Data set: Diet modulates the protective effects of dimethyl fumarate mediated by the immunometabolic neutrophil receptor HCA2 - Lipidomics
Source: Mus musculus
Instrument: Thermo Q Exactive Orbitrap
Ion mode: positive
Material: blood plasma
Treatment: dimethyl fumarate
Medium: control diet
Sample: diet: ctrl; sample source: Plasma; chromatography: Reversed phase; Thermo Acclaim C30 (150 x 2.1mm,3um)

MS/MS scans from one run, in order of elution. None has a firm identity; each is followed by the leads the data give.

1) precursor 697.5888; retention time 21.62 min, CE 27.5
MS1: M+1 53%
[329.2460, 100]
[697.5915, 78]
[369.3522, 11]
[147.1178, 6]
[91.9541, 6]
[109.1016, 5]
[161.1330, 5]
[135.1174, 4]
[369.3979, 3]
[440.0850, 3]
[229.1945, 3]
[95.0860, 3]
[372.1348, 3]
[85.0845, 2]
Likely formula C47H78O2 ([M+Na]+, ion C47H78NaO2+). Class: Steroids and steroid derivatives.
Fragment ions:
  697.5915 = precursor
  161.1330 = C12H17+
  147.1178 = C11H15+
  135.1174 = C10H15+
  109.1016 = C8H13+

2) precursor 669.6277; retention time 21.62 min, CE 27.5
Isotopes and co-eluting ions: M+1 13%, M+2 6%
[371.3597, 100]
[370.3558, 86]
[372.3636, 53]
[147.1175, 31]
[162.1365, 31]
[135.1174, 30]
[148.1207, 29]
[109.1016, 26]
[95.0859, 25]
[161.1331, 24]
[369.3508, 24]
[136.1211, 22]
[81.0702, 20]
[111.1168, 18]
Tentative composition C44H81N2O2+. This spectrum alone may not be enough to confirm it.
Structure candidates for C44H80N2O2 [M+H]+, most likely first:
  CCCCCCCCCCCCCCCCCC(=O)NCc1cccc(CNC(=O)CCCCCCCCCCCCCCCCC)c1, p=0.30
  not listed, p=0.70
Fragment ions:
  372.3636 = C26H46N+
  161.1331 = C12H17+
  147.1175 = C11H15+
  135.1174 = C10H15+
  111.1168 = C8H15+
  109.1016 = C8H13+
  95.0859 = C7H11+
  81.0702 = C6H9+

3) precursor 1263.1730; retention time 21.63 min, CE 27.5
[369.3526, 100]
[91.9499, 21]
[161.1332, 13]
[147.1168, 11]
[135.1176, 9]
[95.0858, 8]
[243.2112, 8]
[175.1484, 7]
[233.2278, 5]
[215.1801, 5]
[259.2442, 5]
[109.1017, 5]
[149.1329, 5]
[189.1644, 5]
Probably CE 16:1, C43H74O2, as [2M+NH4]+. This ion alone may not settle the call.
Fragment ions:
  369.3526 = C27H45+
  259.2442 = C19H31+
  243.2112 = C18H27+
  233.2278 = C17H29+
  215.1801 = C16H23+
  189.1644 = C14H21+
  175.1484 = C13H19+
  161.1332 = C12H17+
  149.1329 = C11H17+
  147.1168 = C11H15+
  135.1176 = C10H15+
  109.1017 = C8H13+
  95.0858 = C7H11+

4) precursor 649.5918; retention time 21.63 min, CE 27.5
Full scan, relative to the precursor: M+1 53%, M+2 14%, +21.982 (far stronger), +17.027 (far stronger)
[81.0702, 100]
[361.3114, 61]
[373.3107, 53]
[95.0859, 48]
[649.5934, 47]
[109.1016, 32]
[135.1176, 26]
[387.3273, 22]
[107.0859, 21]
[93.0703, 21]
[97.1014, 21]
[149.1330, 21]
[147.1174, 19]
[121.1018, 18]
Tentatively the lipid CE 18:2 (C45H76O2, [M+H]+).
Fragment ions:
  649.5934 = precursor
  387.3273 = C26H43O2+
  373.3107 = C25H41O2+
  361.3114 = C24H41O2+
  149.1330 = C11H17+
  147.1174 = C11H15+
  135.1176 = C10H15+
  121.1018 = C9H13+
  109.1016 = C8H13+
  107.0859 = C8H11+
  97.1014 = C7H13+
  95.0859 = C7H11+
  93.0703 = C7H9+
  81.0702 = C6H9+

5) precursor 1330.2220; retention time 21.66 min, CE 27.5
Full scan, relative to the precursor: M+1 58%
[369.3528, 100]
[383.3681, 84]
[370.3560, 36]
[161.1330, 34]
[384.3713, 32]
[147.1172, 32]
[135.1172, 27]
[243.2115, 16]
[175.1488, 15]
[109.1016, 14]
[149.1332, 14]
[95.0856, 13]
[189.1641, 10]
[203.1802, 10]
Fragments with one fitting formula: 161.1330 C12H17+, 149.1332 C11H17+, 147.1172 C11H15+, 135.1172 C10H15+, 109.1016 C8H13+, 95.0856 C7H11+.

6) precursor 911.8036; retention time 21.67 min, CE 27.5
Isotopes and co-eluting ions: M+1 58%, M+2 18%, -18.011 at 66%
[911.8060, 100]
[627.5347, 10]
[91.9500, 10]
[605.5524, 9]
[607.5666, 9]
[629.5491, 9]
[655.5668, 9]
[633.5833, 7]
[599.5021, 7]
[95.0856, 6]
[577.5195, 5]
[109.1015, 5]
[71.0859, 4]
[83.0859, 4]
Tentative composition C59H107O6+.
Fragment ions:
  911.8060 = precursor
  655.5668 = C43H75O4+
  633.5833 = C41H77O4+
  629.5491 = C41H73O4+
  627.5347 = C41H71O4+
  607.5666 = C39H75O4+
  605.5524 = C39H73O4+
  599.5021 = C39H67O4+
  577.5195 = C37H69O4+
  109.1015 = C8H13+
  95.0856 = C7H11+
  83.0859 = C6H11+
  71.0859 = C5H11+

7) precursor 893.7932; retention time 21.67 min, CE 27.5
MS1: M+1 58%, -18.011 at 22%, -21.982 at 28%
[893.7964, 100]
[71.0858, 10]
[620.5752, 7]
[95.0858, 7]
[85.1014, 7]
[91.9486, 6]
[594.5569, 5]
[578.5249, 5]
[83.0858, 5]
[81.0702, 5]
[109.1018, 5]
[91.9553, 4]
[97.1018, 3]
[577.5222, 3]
Tentative composition C57H106NaO5+.
Fragment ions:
  893.7964 = precursor
  109.1018 = C8H13+
  97.1018 = C7H13+
  95.0858 = C7H11+
  85.1014 = C6H13+
  83.0858 = C6H11+
  81.0702 = C6H9+
  71.0858 = C5H11+

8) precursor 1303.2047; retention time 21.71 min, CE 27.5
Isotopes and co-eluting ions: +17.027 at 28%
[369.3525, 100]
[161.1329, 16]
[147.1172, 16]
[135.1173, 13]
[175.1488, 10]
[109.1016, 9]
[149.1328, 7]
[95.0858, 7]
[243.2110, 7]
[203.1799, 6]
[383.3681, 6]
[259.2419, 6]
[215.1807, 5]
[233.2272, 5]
Fragments with one fitting formula: 161.1329 C12H17+, 149.1328 C11H17+, 147.1172 C11H15+, 135.1173 C10H15+, 109.1016 C8H13+, 95.0858 C7H11+.

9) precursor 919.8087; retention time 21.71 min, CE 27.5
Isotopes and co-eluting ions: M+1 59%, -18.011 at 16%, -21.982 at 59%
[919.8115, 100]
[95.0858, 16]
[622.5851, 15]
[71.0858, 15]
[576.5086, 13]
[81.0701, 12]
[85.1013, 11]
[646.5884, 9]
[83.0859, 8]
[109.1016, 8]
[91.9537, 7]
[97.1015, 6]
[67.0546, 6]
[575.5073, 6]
Tentative composition C59H108NaO5+. This ion alone may not settle the call.
Fragment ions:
  919.8115 = precursor
  109.1016 = C8H13+
  97.1015 = C7H13+
  95.0858 = C7H11+
  85.1013 = C6H13+
  83.0859 = C6H11+
  81.0701 = C6H9+
  71.0858 = C5H11+
  67.0546 = C5H7+

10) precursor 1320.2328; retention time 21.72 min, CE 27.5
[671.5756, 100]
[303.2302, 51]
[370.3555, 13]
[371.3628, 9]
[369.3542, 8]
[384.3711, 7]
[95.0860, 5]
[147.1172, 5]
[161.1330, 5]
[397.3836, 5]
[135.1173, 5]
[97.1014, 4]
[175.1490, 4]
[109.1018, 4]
Fragments with one fitting formula: 161.1330 C12H17+, 147.1172 C11H15+, 95.0860 C7H11+. The spectrum may be mixed.

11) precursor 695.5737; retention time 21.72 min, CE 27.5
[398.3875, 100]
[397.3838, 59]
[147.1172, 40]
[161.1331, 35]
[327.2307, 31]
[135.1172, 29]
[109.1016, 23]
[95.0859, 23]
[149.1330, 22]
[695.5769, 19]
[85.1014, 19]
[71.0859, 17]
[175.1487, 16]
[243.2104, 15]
Tentatively the lipid CE 20:4 (C47H76O2, [M+Na]+). A better scan would help confirm this. The spectrum may be mixed.
Fragment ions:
  695.5769 = precursor
  175.1487 = C13H19+
  161.1331 = C12H17+
  149.1330 = C11H17+
  147.1172 = C11H15+
  135.1172 = C10H15+
  109.1016 = C8H13+
  95.0859 = C7H11+
  85.1014 = C6H13+
  71.0859 = C5H11+

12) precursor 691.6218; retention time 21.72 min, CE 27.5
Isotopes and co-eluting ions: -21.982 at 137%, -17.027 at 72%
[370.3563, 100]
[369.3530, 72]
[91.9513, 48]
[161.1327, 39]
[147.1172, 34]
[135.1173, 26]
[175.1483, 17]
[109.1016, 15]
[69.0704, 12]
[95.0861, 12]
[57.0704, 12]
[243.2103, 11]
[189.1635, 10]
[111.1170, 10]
Composition C47H80NO2+; not identified further. Class: Steroids and steroid derivatives. What was isolated is the M+1 isotope of that ion.

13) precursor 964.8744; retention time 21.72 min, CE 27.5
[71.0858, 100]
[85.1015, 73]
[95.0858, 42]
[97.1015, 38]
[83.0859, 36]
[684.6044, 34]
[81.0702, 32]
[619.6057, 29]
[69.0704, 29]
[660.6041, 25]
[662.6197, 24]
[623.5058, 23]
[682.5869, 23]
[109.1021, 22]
Tentative composition C63H114NO5+. This ion alone may not settle the call. The spectrum may be mixed.
Fragment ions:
  623.5058 = C41H67O4+
  619.6057 = C41H79O3+
  109.1021 = C8H13+
  97.1015 = C7H13+
  95.0858 = C7H11+
  85.1015 = C6H13+
  83.0859 = C6H11+
  81.0702 = C6H9+
  71.0858 = C5H11+
  69.0704 = C5H9+

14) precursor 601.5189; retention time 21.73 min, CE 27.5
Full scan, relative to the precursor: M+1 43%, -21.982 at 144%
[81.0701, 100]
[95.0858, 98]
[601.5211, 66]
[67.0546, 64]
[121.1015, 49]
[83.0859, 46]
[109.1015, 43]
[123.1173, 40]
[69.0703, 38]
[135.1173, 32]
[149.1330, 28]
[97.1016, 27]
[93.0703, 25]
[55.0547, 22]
Likely formula C39H70O5 ([M+H-H2O]+, ion C39H69O4+). Class: Glycerolipids.
Fragment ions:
  601.5211 = precursor
  149.1330 = C11H17+
  135.1173 = C10H15+
  123.1173 = C9H15+
  121.1015 = C9H13+
  109.1015 = C8H13+
  97.1016 = C7H13+
  95.0858 = C7H11+
  93.0703 = C7H9+
  83.0859 = C6H11+
  81.0701 = C6H9+
  69.0703 = C5H9+
  67.0546 = C5H7+
  55.0547 = C4H7+

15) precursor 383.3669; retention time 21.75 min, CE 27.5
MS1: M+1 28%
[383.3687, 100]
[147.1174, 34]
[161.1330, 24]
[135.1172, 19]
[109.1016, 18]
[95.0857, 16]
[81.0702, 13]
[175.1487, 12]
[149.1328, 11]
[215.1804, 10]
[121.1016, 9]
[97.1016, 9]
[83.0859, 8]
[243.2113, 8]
Composition C28H47+; not identified further. Class: Steroids and steroid derivatives.
Structure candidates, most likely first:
  Campesterol, CC(C)C(C)CCC(C)C1CCC2C3CC=C4CC(O)CCC4(C)C3CCC12C as [M+H-H2O]+, p=0.30
  6alpha-hydroxycampestanol, CC(C)C(C)CCC(C)C1CCC2C3CC(O)C4CC(O)CCC4(C)C3CCC12C as [M+H-2H2O]+, p=0.04
  not listed, p=0.66
Fragment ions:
  383.3687 = precursor
  243.2113 = C18H27+ (C10H20 lost)
  215.1804 = C16H23+ (C12H24 lost)
  175.1487 = C13H19+
  161.1330 = C12H17+
  149.1328 = C11H17+
  147.1174 = C11H15+
  135.1172 = C10H15+
  121.1016 = C9H13+
  109.1016 = C8H13+
  97.1016 = C7H13+
  95.0857 = C7H11+
  83.0859 = C6H11+
  81.0702 = C6H9+
